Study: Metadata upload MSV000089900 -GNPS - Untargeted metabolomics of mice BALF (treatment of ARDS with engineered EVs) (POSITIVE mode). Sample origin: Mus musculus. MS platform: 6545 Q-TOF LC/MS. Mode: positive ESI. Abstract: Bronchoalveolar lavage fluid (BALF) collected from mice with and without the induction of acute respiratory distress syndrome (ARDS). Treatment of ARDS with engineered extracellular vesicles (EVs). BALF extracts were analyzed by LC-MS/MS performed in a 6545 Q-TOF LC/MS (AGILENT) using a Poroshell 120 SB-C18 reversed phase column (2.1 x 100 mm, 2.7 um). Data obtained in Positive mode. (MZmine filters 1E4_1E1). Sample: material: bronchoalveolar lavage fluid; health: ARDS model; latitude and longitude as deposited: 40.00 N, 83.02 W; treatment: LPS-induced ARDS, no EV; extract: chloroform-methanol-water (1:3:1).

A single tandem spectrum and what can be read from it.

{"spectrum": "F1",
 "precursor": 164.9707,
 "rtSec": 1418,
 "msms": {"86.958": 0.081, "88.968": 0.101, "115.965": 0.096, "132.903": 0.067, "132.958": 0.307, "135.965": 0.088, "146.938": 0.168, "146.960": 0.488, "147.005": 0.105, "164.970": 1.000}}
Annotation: Reads as inorganic or metal-containing ion. A better scan would help confirm this.
